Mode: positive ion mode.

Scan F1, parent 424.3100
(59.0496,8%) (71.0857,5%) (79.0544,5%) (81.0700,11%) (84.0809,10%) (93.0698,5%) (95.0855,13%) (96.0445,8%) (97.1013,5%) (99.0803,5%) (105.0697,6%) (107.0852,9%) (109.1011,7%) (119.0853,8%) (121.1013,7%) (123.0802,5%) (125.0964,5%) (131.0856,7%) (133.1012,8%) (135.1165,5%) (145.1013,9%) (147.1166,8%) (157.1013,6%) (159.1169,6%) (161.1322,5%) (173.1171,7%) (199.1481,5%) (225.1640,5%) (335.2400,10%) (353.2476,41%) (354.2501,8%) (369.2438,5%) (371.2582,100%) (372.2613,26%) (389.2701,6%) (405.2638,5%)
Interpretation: Low-mass fragments fit 159.1169 C12H15+, 157.1013 C12H13+, 147.1166 C11H15+, 145.1013 C11H13+, 133.1012 C10H13+, 131.0856 C10H11+, 119.0853 C9H11+, 109.1011 C8H13+, 107.0852 C8H11+, 105.0697 C8H9+, 95.0855 C7H11+, 93.0698 C7H9+, 84.0809 C5H10N+, 81.0700 C6H9+, 59.0496 C3H7O+. Formula: undetermined. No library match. RT = 217 s

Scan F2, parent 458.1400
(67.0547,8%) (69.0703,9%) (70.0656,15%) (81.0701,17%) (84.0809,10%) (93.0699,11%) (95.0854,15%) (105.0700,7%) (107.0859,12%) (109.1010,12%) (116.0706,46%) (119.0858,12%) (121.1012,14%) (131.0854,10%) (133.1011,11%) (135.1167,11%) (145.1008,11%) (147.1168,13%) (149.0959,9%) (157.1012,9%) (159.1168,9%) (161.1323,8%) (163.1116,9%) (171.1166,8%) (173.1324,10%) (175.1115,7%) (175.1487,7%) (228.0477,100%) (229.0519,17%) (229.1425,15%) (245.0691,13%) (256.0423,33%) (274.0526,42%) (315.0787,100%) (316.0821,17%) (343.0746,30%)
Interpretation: Low-mass fragments fit 173.1324 C13H17+, 171.1166 C13H15+, 161.1323 C12H17+, 159.1168 C12H15+, 157.1012 C12H13+, 147.1168 C11H15+, 145.1008 C11H13+, 135.1167 C10H15+, 133.1011 C10H13+, 131.0854 C10H11+, 119.0858 C9H11+, 116.0706 C5H10NO2+, 109.1010 C8H13+, 107.0859 C8H11+, 105.0700 C8H9+, 95.0854 C7H11+, 93.0699 C7H9+, 84.0809 C5H10N+, 81.0701 C6H9+, 70.0656 C4H8N+, 69.0703 C5H9+, 67.0547 C5H7+. Tentative formulas, best first: C18H24N3O11+, score 0.20. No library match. RT = 217 s

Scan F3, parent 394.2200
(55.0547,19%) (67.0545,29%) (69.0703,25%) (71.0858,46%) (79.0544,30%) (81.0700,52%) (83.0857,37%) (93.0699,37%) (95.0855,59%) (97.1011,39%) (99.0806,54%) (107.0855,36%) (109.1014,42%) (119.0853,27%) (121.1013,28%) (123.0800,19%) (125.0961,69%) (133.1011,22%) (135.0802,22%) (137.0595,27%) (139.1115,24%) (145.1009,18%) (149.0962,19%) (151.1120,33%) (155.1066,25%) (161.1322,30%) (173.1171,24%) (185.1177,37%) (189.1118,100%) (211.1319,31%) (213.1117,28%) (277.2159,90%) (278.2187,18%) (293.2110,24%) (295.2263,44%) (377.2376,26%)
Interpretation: Tentatively Bisphenol A bis(2,3-dihydroxypropyl) ether, CC(C)(c1ccc(OCC(O)CO)cc1)c1ccc(OCC(O)CO)cc1 (C21H28O6, [M+NH4]+). A better scan would help confirm this. RT = 217 s.
Peaks: 295.2263 = C18H31O3+ | 293.2110 = C18H29O3+ | 277.2159 = C18H29O2+ | 213.1117 = C11H17O4+ | 211.1319 = C12H19O3+ | 189.1118 = C9H17O4+ | 185.1177 = C10H17O3+ | 173.1171 = C9H17O3+ | 161.1322 = C12H17+ | 155.1066 = C9H15O2+ | 151.1120 = C10H15O+ | 149.0962 = C10H13O+ | 145.1009 = C11H13+ | 139.1115 = C9H15O+ | 137.0595 = C8H9O2+ | 135.0802 = C9H11O+ | 133.1011 = C10H13+ | 125.0961 = C8H13O+ | 123.0800 = C8H11O+ | 119.0853 = C9H11+ | 109.1014 = C8H13+ | 107.0855 = C8H11+ | 99.0806 = C6H11O+ | 97.1011 = C7H13+ | 95.0855 = C7H11+ | 93.0699 = C7H9+ | 83.0857 = C6H11+ | 81.0700 = C6H9+ | 79.0544 = C6H7+ | 71.0858 = C5H11+ | 69.0703 = C5H9+ | 67.0545 = C5H7+ | 55.0547 = C4H7+
Structure candidates for C21H28O6 [M+NH4]+, most likely first: Bisphenol A bis(2,3-dihydroxypropyl) ether, CC(C)(c1ccc(OCC(O)CO)cc1)c1ccc(OCC(O)CO)cc1, p=57% | none of these, p=43%

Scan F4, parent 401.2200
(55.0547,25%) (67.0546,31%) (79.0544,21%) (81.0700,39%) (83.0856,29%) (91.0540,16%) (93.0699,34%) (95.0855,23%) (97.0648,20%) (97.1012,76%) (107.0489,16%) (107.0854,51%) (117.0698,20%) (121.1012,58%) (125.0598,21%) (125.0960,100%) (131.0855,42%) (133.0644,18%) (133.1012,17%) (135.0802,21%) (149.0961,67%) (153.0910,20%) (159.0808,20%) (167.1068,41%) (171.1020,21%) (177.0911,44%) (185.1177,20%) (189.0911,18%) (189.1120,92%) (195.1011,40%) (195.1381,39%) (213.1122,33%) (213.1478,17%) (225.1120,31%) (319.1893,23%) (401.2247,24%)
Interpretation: Low-mass fragments fit 133.1012 C10H13+, 131.0855 C10H11+, 117.0698 C9H9+, 107.0854 C8H11+, 97.1012 C7H13+, 95.0855 C7H11+, 93.0699 C7H9+, 91.0540 C7H7+, 83.0856 C6H11+, 81.0700 C6H9+, 79.0544 C6H7+, 67.0546 C5H7+, 55.0547 C4H7+. Possible markers: 91.0540 (benzyl or tropylium). Formula: undetermined. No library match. RT = 218 s

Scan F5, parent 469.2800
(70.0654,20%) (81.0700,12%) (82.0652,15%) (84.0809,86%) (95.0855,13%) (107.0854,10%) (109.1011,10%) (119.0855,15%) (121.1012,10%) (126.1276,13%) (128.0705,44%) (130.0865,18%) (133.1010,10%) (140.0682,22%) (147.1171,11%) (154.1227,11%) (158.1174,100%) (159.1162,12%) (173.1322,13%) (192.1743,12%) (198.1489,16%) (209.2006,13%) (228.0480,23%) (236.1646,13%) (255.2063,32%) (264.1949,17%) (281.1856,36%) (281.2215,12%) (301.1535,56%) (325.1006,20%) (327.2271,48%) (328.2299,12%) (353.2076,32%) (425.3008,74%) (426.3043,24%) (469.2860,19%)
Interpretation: Tentative composition C21H37N6O6+. This spectrum alone may not be enough to confirm it. RT = 218 s.
Peaks: 325.1006 = C12H15N5O6+• | 301.1535 = C14H23NO6+• | 281.2215 = C16H29N2O2+ | 281.1856 = C15H25N2O3+ | 264.1949 = C16H26NO2+ | 255.2063 = C14H27N2O2+ | 236.1646 = C14H22NO2+ | 228.0480 = C7H8N4O5+• | 209.2006 = C13H25N2+ | 198.1489 = C11H20NO2+ | 192.1743 = C13H22N+ | 173.1322 = C13H17+ | 159.1162 = C12H15+ | 158.1174 = C8H16NO2+ | 154.1227 = C9H16NO+ | 147.1171 = C11H15+ | 140.0682 = C5H8N4O+• | 133.1010 = C10H13+ | 130.0865 = C6H12NO2+ | 128.0705 = C6H10NO2+ | 126.1276 = C8H16N+ | 119.0855 = C9H11+ | 109.1011 = C8H13+ | 107.0854 = C8H11+ | 95.0855 = C7H11+ | 84.0809 = C5H10N+ | 82.0652 = C5H8N+ | 81.0700 = C6H9+ | 70.0654 = C4H8N+
Structure candidates for C21H36N6O6 [M+H]+, most likely first: CC(NC(=O)C1CCCN1)C(=O)NCC(=O)N1CCCC1C(=O)NC(CCCCN)C(=O)O (in silico), p=12% | none of these, p=88%

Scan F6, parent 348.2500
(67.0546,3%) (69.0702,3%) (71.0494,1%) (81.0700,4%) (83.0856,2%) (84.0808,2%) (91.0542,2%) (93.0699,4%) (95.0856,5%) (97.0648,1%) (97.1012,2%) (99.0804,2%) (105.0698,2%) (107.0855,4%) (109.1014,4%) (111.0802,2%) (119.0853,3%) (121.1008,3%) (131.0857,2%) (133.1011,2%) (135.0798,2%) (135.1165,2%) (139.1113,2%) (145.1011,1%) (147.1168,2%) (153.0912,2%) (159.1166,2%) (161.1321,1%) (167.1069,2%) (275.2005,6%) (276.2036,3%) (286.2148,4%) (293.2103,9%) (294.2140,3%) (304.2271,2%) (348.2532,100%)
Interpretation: Low-mass fragments fit 147.1168 C11H15+, 145.1011 C11H13+, 135.1165 C10H15+, 133.1011 C10H13+, 131.0857 C10H11+, 119.0853 C9H11+, 109.1014 C8H13+, 107.0855 C8H11+, 105.0698 C8H9+, 97.1012 C7H13+, 95.0856 C7H11+, 93.0699 C7H9+, 91.0542 C7H7+, 84.0808 C5H10N+, 83.0856 C6H11+, 81.0700 C6H9+, 69.0702 C5H9+, 67.0546 C5H7+. Possible markers: 91.0542 (benzyl or tropylium), 84.0808 (lysine or pipecolate immonium). Formula: undetermined. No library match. RT = 218 s

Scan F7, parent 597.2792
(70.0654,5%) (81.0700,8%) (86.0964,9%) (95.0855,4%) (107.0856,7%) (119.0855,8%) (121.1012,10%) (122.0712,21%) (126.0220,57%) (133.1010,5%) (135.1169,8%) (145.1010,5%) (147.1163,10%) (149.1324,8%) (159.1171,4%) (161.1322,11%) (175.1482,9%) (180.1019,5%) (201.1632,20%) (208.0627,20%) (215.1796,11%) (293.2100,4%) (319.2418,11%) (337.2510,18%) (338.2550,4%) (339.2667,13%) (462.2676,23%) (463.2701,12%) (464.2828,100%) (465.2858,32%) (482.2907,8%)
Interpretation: Low-mass fragments fit 161.1322 C12H17+, 149.1324 C11H17+, 147.1163 C11H15+, 135.1169 C10H15+, 119.0855 C9H11+, 107.0856 C8H11+, 86.0964 C5H12N+, 81.0700 C6H9+. Formula: undetermined. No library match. RT = 218 s

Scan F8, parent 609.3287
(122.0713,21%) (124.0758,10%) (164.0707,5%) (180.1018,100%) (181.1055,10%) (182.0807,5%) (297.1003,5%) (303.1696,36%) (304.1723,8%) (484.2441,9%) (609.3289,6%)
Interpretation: Tentative composition C33H45N4O7+. RT = 219 s.
Peaks: 609.3289 = C33H45N4O7+ precursor | 484.2441 = C26H34N3O6+ | 303.1696 = C17H23N2O3+ | 182.0807 = C9H12NO3+ | 180.1018 = C10H14NO2+ | 164.0707 = C9H10NO2+ | 124.0758 = C7H10NO+ | 122.0713 = C6H8N3+

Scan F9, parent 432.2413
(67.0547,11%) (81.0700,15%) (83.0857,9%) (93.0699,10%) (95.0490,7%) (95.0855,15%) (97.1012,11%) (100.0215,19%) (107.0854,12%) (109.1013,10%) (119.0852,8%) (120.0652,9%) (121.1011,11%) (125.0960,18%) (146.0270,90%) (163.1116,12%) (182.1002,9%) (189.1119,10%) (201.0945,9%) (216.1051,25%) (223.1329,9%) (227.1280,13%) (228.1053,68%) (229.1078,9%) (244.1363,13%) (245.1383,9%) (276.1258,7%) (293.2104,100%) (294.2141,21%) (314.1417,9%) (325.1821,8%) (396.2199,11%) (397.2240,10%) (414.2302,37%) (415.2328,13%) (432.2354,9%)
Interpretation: Tentative composition C21H38NO6S+. A better scan would help confirm this. RT = 219 s.
Peaks: 414.2302 = C21H36NO5S+ | 396.2199 = C21H34NO4S+ | 325.1821 = C18H29O3S+ | 314.1417 = C15H24NO4S+ | 293.2104 = C18H29O3+ | 276.1258 = C12H22NO4S+ | 245.1383 = C12H21O5+ | 244.1363 = C12H22NO2S+ | 228.1053 = C11H18NO2S+ | 227.1280 = C12H19O4+ | 223.1329 = C13H19O3+ | 216.1051 = C10H18NO2S+ | 201.0945 = C10H17O2S+ | 189.1119 = C9H17O4+ | 182.1002 = C10H16NS+ | 163.1116 = C11H15O+ | 146.0270 = C5H8NO2S+ | 125.0960 = C8H13O+ | 120.0652 = C4H10NO3+ | 119.0852 = C9H11+ | 109.1013 = C8H13+ | 107.0854 = C8H11+ | 100.0215 = C4H6NS+ | 97.1012 = C7H13+ | 95.0855 = C7H11+ | 95.0490 = C6H7O+ | 93.0699 = C7H9+ | 83.0857 = C6H11+ | 81.0700 = C6H9+ | 67.0547 = C5H7+

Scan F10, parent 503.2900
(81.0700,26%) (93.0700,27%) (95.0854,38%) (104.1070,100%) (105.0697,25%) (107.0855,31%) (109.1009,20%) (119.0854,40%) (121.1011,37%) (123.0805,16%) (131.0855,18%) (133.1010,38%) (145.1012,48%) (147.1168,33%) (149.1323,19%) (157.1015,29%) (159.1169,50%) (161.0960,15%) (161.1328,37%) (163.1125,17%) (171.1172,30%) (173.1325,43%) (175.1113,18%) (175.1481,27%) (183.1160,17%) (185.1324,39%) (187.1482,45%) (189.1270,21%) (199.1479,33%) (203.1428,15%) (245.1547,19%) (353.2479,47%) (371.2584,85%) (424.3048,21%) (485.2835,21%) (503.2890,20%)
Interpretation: Low-mass fragments fit 173.1325 C13H17+, 171.1172 C13H15+, 163.1125 C11H15O+, 161.1328 C12H17+, 159.1169 C12H15+, 157.1015 C12H13+, 149.1323 C11H17+, 147.1168 C11H15+, 145.1012 C11H13+, 133.1010 C10H13+, 131.0855 C10H11+, 119.0854 C9H11+, 109.1009 C8H13+, 107.0855 C8H11+, 105.0697 C8H9+, 104.1070 C5H14NO+, 95.0854 C7H11+, 93.0700 C7H9+, 81.0700 C6H9+. Possible markers: 104.1070 (choline). Tentative formulas, best first: C31H39N2O4+, score 0.11. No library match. RT = 219 s

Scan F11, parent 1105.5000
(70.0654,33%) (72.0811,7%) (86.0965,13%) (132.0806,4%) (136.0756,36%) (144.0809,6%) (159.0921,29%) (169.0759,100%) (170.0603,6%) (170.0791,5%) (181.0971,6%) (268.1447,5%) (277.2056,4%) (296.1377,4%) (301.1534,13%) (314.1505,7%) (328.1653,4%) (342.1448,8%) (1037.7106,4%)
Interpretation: Low-mass fragments fit 144.0809 C10H10N+, 86.0965 C5H12N+, 72.0811 C4H10N+, 70.0654 C4H8N+. Possible markers: 70.0654 (proline immonium). Formula: undetermined. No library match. RT = 220 s

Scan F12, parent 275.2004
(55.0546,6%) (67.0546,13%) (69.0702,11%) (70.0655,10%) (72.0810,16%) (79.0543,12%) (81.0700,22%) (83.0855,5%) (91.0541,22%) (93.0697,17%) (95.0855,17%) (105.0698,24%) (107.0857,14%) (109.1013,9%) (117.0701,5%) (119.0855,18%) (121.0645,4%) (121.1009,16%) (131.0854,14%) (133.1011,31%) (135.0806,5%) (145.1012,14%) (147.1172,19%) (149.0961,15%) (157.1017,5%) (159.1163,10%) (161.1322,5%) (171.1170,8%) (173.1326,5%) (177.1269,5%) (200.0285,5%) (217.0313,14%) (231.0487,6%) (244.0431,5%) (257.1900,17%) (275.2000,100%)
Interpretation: Mass differences fit H2O to 257.1900. Low-mass fragments fit 173.1326 C13H17+, 171.1170 C13H15+, 161.1322 C12H17+, 159.1163 C12H15+, 157.1017 C12H13+, 147.1172 C11H15+, 145.1012 C11H13+, 133.1011 C10H13+, 131.0854 C10H11+, 119.0855 C9H11+, 117.0701 C9H9+, 109.1013 C8H13+, 107.0857 C8H11+, 105.0698 C8H9+, 95.0855 C7H11+, 93.0697 C7H9+, 91.0541 C7H7+, 83.0855 C6H11+, 81.0700 C6H9+, 79.0543 C6H7+, 72.0810 C4H10N+, 70.0655 C4H8N+, 69.0702 C5H9+, 67.0546 C5H7+, 55.0546 C4H7+. Possible markers: 91.0541 (benzyl or tropylium), 70.0655 (proline immonium). Formula: undetermined. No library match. RT = 220 s

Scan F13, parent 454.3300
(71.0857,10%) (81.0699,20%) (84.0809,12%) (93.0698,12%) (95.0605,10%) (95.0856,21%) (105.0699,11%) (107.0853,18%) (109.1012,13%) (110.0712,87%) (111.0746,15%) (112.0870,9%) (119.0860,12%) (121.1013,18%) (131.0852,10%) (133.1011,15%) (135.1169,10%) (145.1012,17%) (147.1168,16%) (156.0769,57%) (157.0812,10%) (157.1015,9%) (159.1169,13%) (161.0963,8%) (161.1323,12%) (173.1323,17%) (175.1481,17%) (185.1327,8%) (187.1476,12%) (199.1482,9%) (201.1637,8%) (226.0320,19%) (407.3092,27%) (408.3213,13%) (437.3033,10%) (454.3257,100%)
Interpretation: Mass differences fit NH3 to 437.3033. Low-mass fragments fit 173.1323 C13H17+, 161.1323 C12H17+, 159.1169 C12H15+, 157.1015 C12H13+, 147.1168 C11H15+, 145.1012 C11H13+, 135.1169 C10H15+, 133.1011 C10H13+, 131.0852 C10H11+, 119.0860 C9H11+, 109.1012 C8H13+, 107.0853 C8H11+, 105.0699 C8H9+, 95.0856 C7H11+, 95.0605 C5H7N2+, 93.0698 C7H9+, 84.0809 C5H10N+, 81.0699 C6H9+, 71.0857 C5H11+. Formula: undetermined. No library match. RT = 220 s

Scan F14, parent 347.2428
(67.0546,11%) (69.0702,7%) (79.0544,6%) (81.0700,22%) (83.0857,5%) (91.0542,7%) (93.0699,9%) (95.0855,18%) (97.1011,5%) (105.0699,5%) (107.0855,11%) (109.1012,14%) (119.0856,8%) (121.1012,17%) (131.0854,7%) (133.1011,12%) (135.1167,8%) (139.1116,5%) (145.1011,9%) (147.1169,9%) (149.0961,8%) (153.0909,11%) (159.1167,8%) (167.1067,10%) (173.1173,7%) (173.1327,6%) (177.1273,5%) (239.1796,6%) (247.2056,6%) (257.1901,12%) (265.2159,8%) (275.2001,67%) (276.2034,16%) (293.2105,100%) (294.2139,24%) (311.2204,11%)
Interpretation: Likely formula C18H34O6 ([M+H]+, ion C18H35O6+). Likely class: Fatty Acyls. RT = 220 s.
Peaks: 311.2204 = C18H31O4+ | 293.2105 = C18H29O3+ | 275.2001 = C18H27O2+ | 265.2159 = C17H29O2+ | 257.1901 = C18H25O+ | 247.2056 = C17H27O+ | 177.1273 = C12H17O+ | 173.1327 = C13H17+ | 173.1173 = C9H17O3+ | 167.1067 = C10H15O2+ | 159.1167 = C12H15+ | 153.0909 = C9H13O2+ | 149.0961 = C10H13O+ | 147.1169 = C11H15+ | 145.1011 = C11H13+ | 139.1116 = C9H15O+ | 135.1167 = C10H15+ | 133.1011 = C10H13+ | 131.0854 = C10H11+ | 119.0856 = C9H11+ | 109.1012 = C8H13+ | 107.0855 = C8H11+ | 105.0699 = C8H9+ | 97.1011 = C7H13+ | 95.0855 = C7H11+ | 93.0699 = C7H9+ | 91.0542 = C7H7+ | 83.0857 = C6H11+ | 81.0700 = C6H9+ | 79.0544 = C6H7+ | 69.0702 = C5H9+ | 67.0546 = C5H7+
Structure candidates for C18H34O6 [M+H]+, most likely first: Phloionic acid, O=C(O)CCCCCCCC(O)C(O)CCCCCCCC(=O)O, p=30% | none of these, p=70%

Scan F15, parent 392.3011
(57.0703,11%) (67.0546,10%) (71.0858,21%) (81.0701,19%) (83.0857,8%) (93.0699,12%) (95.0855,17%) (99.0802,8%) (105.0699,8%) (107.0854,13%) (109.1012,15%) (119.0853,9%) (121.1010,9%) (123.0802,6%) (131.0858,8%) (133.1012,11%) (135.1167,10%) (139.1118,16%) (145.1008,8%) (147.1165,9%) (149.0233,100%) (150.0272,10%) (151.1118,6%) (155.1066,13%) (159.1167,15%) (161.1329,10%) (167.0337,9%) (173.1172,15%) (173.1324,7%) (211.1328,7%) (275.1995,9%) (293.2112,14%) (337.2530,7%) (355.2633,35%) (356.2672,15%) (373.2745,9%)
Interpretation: Low-mass fragments fit 173.1324 C13H17+, 161.1329 C12H17+, 159.1167 C12H15+, 147.1165 C11H15+, 145.1008 C11H13+, 135.1167 C10H15+, 133.1012 C10H13+, 131.0858 C10H11+, 119.0853 C9H11+, 109.1012 C8H13+, 107.0854 C8H11+, 105.0699 C8H9+, 95.0855 C7H11+, 93.0699 C7H9+, 83.0857 C6H11+, 81.0701 C6H9+, 71.0858 C5H11+, 67.0546 C5H7+, 57.0703 C4H9+. Formula: undetermined. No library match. RT = 221 s

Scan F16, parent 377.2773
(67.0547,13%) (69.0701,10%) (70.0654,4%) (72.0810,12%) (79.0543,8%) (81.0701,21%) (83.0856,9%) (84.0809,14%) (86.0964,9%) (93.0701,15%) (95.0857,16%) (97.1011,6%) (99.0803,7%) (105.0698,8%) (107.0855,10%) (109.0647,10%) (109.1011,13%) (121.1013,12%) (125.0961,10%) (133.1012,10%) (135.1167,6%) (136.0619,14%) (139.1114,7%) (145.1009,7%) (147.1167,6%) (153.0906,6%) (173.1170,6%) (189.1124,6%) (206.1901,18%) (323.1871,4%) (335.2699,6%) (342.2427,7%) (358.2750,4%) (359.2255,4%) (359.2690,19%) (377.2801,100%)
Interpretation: Tentative composition C22H37N2O3+. RT = 221 s.
Peaks: 377.2801 = C22H37N2O3+ precursor | 359.2690 = C22H35N2O2+ | 342.2427 = C22H32NO2+ | 335.2699 = C20H35N2O2+ | 206.1901 = C14H24N+ | 173.1170 = C9H17O3+ | 153.0906 = C9H13O2+ | 147.1167 = C11H15+ | 145.1009 = C11H13+ | 139.1114 = C9H15O+ | 136.0619 = C7H8N2O+• | 135.1167 = C10H15+ | 133.1012 = C10H13+ | 125.0961 = C8H13O+ | 109.1011 = C8H13+ | 109.0647 = C7H9O+ | 107.0855 = C8H11+ | 105.0698 = C8H9+ | 99.0803 = C6H11O+ | 97.1011 = C7H13+ | 95.0857 = C7H11+ | 93.0701 = C7H9+ | 86.0964 = C5H12N+ | 84.0809 = C5H10N+ | 83.0856 = C6H11+ | 81.0701 = C6H9+ | 79.0543 = C6H7+ | 72.0810 = C4H10N+ | 70.0654 = C4H8N+ | 69.0701 = C5H9+ | 67.0547 = C5H7+

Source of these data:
Source: Mus musculus
Acquired on: Q Exactive
Preparation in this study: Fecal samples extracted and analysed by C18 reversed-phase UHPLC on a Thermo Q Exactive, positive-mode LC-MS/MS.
This injection: time: before sleep disruption; medium: regular chow diet; latitude and longitude as deposited: 42.06 N, 87.67 W; strain: C57BL/6N; method: C18 RP UHPLC, Q Exactive, positive mode; treatment: control (no sleep disruption); material: feces
Dataset: ONR MouseStudy
Accession: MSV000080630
